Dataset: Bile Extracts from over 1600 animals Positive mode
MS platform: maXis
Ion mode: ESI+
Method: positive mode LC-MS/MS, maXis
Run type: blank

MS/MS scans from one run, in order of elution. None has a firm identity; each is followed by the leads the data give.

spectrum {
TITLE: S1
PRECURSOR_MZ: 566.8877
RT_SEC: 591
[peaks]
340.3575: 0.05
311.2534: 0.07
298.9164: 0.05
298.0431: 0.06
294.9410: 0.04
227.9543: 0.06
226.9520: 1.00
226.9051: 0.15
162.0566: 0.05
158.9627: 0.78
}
Likely inorganic or metal-containing ion.

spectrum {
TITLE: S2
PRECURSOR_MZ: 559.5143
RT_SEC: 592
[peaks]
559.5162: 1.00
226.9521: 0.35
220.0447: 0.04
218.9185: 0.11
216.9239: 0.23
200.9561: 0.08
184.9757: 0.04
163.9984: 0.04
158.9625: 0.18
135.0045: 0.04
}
Likely inorganic or metal-containing ion.

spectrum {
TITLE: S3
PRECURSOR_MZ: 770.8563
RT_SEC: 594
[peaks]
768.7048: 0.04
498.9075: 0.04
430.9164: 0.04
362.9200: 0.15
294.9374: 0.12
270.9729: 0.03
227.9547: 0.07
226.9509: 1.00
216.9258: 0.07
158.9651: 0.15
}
Reads as salt cluster ion (C11H7O18F6Na10+).

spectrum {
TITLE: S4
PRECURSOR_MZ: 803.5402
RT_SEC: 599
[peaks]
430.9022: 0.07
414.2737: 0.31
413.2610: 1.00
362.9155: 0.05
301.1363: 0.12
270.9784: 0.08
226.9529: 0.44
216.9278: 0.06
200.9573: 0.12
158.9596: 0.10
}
Composition C48H76NaO8+; not identified further. A better scan would help confirm this. Some main peaks are unassigned, so the spectrum may be mixed.

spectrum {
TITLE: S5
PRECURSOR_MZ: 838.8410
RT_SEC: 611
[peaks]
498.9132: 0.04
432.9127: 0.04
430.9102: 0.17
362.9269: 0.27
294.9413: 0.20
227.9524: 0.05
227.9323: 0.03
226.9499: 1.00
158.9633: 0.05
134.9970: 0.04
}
Reads as salt cluster ion (C12H8O20F6Na11+).

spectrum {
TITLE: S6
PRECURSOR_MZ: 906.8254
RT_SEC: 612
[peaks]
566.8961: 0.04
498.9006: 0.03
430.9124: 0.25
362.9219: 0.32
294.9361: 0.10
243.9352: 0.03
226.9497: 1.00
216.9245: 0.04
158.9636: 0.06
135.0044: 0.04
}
Reads as salt cluster ion (C13H13O26Na14+).

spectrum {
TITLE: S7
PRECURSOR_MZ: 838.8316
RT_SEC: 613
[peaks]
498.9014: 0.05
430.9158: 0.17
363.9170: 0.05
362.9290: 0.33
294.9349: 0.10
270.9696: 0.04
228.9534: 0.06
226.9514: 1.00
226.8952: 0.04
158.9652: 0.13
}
Reads as salt cluster ion (C12H8O20F6Na11+).

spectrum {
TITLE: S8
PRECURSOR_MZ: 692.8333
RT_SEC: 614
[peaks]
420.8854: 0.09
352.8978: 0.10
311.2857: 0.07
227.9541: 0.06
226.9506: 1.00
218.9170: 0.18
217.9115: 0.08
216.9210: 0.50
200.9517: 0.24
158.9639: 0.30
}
Likely inorganic or metal-containing ion.

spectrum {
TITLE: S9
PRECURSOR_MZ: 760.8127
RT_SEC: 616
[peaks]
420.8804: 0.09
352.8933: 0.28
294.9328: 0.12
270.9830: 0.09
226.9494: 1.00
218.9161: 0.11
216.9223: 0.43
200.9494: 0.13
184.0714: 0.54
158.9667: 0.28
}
Reads as salt cluster ion (C10H10O20ClNa12+).

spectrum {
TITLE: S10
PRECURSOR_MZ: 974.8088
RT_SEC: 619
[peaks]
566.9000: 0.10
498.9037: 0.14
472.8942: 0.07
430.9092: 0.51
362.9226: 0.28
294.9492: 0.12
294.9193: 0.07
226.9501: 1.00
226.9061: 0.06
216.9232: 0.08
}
Reads as salt cluster ion (C14H14O28Na15+).

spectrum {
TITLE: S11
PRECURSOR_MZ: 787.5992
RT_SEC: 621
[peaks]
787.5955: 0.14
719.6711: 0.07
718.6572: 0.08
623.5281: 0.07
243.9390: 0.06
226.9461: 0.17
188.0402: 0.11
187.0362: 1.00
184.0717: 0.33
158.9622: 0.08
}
Ion formula probably C44H85NO8P+. The selected precursor is its M+1 isotope peak.

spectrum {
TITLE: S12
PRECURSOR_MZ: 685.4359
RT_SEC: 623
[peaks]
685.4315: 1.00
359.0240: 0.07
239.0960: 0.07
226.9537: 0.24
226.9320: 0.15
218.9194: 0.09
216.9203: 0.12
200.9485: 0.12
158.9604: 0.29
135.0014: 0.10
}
Likely siloxane background ion. A better scan would help confirm this.

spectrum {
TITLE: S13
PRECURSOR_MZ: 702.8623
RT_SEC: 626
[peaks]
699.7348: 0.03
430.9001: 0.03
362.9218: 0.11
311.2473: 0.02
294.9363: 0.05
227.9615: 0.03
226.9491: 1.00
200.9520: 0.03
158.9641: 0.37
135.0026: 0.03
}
Reads as salt cluster ion (C7H14O21P2Na9+). A better scan would help confirm this.

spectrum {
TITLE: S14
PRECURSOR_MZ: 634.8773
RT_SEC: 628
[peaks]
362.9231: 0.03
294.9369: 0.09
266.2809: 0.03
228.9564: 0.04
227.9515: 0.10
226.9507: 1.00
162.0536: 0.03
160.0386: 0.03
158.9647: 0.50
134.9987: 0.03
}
Likely inorganic or metal-containing ion.

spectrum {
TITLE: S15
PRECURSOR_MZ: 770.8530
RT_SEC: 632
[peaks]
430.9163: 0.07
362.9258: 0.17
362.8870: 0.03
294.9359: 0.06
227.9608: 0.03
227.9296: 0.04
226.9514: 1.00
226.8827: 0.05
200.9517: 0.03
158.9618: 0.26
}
Reads as salt cluster ion (C11H7O18F6Na10+).

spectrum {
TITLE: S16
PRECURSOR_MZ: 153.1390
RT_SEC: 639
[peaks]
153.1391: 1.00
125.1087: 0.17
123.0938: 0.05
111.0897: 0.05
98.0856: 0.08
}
Composition C9H17N2+; not identified further. A better scan would help confirm this.
Fragment ions: 153.1391 C9H17N2+ (precursor) | 125.1087 C7H13N2+

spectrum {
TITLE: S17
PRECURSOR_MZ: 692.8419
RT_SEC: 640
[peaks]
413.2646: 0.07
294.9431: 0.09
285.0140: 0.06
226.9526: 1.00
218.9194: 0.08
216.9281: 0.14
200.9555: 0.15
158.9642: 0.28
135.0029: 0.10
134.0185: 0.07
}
Likely inorganic or metal-containing ion.

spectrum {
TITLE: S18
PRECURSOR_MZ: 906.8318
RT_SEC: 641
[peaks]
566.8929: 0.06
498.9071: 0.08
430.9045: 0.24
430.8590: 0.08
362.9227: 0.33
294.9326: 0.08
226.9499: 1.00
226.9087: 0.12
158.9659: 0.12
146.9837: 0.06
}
Reads as salt cluster ion (C13H13O26Na14+). A better scan would help confirm this.

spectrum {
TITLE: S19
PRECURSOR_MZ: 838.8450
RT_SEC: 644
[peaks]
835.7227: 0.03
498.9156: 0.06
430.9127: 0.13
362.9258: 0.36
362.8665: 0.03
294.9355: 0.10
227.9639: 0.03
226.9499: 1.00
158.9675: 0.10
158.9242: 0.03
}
Reads as salt cluster ion (C12H8O20F6Na11+).

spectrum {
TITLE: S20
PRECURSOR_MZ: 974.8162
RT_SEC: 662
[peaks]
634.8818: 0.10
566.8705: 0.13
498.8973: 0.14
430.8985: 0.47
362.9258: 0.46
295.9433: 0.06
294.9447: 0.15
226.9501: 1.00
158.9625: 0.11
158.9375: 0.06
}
Ion formula probably C63H108NO6+. A better scan would help confirm this. Some main peaks are unassigned, so the spectrum may be mixed.

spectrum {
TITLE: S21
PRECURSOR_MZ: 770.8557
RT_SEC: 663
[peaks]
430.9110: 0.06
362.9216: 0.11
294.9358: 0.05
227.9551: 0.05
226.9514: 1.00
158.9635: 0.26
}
Reads as salt cluster ion (C11H7O18F6Na10+). A better scan would help confirm this.

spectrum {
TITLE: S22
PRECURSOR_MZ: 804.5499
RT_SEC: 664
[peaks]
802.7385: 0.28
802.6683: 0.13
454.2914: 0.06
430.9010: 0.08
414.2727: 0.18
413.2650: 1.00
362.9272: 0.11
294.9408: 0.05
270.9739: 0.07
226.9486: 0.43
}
Ion formula probably C46H79NO8P+. A better scan would help confirm this.

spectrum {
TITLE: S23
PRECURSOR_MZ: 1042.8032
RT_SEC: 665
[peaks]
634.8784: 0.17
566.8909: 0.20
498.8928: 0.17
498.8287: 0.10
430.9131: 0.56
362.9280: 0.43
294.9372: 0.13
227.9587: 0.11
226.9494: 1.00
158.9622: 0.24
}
Reads as salt cluster ion (C15H13O28F3Na15+).

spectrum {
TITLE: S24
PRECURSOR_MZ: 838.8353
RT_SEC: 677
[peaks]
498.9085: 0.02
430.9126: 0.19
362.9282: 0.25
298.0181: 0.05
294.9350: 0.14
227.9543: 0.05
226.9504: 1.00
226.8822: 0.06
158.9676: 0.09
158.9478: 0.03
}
Reads as salt cluster ion (C12H8O20F6Na11+).

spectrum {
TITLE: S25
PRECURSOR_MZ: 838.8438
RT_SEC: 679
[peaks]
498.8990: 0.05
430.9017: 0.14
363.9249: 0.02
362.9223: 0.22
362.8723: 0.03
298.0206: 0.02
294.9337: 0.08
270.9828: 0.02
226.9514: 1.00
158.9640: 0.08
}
Reads as salt cluster ion (C12H8O20F6Na11+).

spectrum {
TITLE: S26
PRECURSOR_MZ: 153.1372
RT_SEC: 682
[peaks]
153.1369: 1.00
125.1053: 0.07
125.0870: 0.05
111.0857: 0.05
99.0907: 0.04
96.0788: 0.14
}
Ion formula probably C9H17N2+.

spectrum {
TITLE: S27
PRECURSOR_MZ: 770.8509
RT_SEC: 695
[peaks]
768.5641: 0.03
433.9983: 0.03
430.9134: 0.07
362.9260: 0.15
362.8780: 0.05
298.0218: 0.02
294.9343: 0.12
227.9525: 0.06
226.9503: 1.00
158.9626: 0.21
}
Reads as salt cluster ion (C11H7O18F6Na10+).

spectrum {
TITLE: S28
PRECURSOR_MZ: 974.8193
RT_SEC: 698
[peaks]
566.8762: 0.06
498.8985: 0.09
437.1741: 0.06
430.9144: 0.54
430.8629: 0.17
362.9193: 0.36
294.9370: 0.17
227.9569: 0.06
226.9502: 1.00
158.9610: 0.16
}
Reads as salt cluster ion (C14H14O28Na15+).

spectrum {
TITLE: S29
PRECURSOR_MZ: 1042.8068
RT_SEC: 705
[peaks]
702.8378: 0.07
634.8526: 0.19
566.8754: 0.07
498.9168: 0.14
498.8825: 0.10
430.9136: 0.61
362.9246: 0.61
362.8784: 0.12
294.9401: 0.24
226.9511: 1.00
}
Ion formula probably C64H109NNaO8+. This ion alone may not settle the call. Some main peaks are unassigned, so the spectrum may be mixed.

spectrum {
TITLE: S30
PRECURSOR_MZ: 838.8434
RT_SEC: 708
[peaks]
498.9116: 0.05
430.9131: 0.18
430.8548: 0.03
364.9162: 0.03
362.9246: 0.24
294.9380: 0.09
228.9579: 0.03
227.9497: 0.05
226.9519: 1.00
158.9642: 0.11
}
Reads as salt cluster ion (C12H8O20F6Na11+).

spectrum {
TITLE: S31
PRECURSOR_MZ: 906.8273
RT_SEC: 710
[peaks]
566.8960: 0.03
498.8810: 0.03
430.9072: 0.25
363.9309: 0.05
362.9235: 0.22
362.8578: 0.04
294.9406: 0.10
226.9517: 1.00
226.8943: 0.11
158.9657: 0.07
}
Reads as salt cluster ion (C13H13O26Na14+).

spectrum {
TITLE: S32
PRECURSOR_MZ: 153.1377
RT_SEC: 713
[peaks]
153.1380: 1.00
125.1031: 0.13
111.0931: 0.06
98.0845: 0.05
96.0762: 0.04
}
Composition C9H17N2+; not identified further. A better scan would help confirm this.

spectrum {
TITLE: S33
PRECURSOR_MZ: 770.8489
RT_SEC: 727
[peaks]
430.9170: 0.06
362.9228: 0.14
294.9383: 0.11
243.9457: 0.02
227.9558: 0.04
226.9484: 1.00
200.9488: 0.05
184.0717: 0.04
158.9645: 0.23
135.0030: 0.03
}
Reads as salt cluster ion (C11H7O18F6Na10+).

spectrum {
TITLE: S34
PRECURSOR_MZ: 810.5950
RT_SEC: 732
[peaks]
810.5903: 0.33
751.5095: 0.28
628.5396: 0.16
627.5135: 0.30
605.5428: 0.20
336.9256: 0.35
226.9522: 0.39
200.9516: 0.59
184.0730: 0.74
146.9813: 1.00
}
Ion formula probably C46H85NO8P+.
